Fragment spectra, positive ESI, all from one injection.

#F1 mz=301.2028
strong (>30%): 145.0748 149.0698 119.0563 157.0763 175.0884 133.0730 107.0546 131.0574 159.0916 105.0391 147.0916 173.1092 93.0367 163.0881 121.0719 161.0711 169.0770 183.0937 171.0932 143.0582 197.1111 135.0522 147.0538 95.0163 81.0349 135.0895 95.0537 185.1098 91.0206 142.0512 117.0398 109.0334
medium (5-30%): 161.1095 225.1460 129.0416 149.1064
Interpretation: Fragments with one fitting formula: 157.0763 C10H9N2+. Formula: undetermined. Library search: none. RT 220 s.

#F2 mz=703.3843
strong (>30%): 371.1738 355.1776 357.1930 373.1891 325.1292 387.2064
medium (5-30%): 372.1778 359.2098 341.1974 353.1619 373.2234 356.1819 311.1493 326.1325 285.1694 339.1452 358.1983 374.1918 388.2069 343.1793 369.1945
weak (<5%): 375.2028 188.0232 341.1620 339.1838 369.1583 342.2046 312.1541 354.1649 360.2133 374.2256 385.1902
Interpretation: Formula candidates: C34H59N2O11S+ (score 0.20, explains 100%). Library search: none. RT 230 s.

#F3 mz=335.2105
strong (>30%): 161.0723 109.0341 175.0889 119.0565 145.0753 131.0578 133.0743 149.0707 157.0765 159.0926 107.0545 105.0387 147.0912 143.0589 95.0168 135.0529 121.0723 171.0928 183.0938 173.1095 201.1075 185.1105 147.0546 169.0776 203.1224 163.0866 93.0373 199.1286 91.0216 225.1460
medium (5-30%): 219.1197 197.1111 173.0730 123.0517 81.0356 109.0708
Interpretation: Fragments with one fitting formula: 157.0765 C10H9N2+. Formula: undetermined. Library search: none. RT 219 s.

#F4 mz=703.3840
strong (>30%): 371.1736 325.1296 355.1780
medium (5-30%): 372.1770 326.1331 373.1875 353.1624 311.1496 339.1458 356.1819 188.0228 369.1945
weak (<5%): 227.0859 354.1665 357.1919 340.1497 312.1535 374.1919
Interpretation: Formula candidates: C34H59N2O11S+ (score 0.19, explains 100%). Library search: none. RT 227 s.

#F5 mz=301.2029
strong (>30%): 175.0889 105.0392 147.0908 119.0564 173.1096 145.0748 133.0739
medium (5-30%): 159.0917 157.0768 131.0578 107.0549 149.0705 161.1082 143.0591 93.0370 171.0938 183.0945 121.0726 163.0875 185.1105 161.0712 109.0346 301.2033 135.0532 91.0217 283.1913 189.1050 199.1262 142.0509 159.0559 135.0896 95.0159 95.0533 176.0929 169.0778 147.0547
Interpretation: Neutral losses: H2O to 283.1913. Formula: undetermined. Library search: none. RT 223 s.

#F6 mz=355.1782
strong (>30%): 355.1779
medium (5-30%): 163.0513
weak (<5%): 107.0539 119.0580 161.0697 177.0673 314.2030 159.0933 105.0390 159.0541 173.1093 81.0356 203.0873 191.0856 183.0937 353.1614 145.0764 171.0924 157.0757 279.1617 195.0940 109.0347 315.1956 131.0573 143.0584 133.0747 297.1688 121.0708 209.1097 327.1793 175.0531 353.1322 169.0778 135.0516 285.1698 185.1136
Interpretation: Fragments with one fitting formula: 157.0757 C10H9N2+, 145.0764 C9H9N2+. Formula: undetermined. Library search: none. RT 225 s.

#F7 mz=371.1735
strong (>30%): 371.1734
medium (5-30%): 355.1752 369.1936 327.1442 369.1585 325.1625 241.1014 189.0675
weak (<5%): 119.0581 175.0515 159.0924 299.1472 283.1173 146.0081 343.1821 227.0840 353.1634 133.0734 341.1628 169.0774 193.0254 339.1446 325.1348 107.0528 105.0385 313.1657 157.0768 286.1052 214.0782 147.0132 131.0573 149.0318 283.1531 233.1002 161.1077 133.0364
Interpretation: Neutral losses: H2O to 353.1634, CH2O to 341.1628. Fragments with one fitting formula: 161.1077 C10H13N2+. Formula: undetermined. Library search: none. RT 219 s.

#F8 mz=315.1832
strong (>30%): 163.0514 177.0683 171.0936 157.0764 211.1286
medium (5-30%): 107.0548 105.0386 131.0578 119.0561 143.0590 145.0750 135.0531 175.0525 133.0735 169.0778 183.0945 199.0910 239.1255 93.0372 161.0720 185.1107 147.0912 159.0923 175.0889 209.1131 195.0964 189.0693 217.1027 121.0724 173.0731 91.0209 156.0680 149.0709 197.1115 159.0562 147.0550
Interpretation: Fragments with one fitting formula: 157.0764 C10H9N2+. Formula: undetermined. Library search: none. RT 225 s.

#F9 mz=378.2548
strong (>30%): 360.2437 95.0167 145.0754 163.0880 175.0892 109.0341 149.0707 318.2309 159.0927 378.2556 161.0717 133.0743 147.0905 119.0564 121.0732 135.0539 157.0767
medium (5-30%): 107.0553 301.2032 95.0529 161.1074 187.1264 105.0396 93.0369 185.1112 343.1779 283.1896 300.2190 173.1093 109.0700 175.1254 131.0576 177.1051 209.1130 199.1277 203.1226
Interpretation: Neutral losses: H2O to 360.2437. Fragments with one fitting formula: 161.1074 C10H13N2+. Formula: undetermined. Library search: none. RT 226 s.

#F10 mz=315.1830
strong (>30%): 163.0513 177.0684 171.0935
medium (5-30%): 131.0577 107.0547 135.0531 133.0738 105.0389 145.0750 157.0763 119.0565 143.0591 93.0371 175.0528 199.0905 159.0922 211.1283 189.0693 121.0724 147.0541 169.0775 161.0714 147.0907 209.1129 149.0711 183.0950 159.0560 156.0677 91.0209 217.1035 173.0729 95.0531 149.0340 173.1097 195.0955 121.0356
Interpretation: Fragments with one fitting formula: 157.0763 C10H9N2+. Formula: undetermined. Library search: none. RT 233 s.

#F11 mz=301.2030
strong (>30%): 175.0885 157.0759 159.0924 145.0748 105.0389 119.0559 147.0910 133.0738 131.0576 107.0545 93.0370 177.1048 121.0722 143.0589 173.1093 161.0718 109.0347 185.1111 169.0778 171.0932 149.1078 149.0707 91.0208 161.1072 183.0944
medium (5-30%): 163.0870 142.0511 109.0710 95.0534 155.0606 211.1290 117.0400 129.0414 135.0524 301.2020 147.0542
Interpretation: Fragments with one fitting formula: 161.1072 C10H13N2+, 157.0759 C10H9N2+, 149.1078 C9H13N2+. Formula: undetermined. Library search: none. RT 218 s.

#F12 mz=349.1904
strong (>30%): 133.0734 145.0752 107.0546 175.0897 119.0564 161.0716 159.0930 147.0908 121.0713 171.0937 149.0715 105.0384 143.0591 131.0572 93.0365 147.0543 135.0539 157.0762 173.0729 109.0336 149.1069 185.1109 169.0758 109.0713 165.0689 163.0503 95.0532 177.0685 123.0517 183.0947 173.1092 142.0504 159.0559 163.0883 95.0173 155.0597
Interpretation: Fragments with one fitting formula: 157.0762 C10H9N2+, 149.1069 C9H13N2+, 142.0504 C6H8NO3+. Formula: undetermined. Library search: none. RT 219 s.

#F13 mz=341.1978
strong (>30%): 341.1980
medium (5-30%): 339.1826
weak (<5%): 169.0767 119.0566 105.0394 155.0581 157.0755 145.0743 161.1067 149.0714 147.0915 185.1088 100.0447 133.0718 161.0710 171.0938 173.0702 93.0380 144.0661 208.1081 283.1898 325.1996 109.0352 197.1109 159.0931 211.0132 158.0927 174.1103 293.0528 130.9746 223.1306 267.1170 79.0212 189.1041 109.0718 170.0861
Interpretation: Fragments with one fitting formula: 158.0927 C6H12N3O2+, 157.0755 C10H9N2+. Formula candidates: C19H25N4O2+ (score 0.15, explains 45%). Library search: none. RT 234 s.

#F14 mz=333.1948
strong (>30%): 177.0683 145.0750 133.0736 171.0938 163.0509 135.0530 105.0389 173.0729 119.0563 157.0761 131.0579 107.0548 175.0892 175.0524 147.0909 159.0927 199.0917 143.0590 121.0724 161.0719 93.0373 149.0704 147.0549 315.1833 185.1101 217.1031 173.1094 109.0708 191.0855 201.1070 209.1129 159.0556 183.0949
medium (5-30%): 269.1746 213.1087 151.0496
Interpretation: Neutral losses: H2O to 315.1833. Fragments with one fitting formula: 157.0761 C10H9N2+. Formula: undetermined. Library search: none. RT 225 s.

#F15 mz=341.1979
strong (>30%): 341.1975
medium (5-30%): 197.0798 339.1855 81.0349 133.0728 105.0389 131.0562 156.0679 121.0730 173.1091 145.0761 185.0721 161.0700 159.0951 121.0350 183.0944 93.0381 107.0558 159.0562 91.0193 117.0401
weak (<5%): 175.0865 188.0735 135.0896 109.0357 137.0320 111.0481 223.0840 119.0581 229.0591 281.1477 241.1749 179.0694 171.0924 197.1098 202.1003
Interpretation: Fragments with one fitting formula: 145.0761 C9H9N2+. Formula: undetermined. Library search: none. RT 223 s.

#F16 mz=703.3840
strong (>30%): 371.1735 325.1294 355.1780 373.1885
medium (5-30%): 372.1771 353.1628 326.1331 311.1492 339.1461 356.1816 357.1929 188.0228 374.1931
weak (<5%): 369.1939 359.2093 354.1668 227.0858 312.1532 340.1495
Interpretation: Formula candidates: C34H59N2O11S+ (score 0.19, explains 100%). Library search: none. RT 228 s.

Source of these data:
Sample origin: Sarcophyton glaucum
MS platform: maXis
Material: soft coral tissue, dried
Genotype: clade D
Latitude and longitude as deposited: 7.27 N, 134.53 E
Method: C18 reverse phase, ESI positive, maXis
Extract: dichloromethane-methanol (1:1)
Study: Sarcophyton coral samples from Palau
Tags: coral
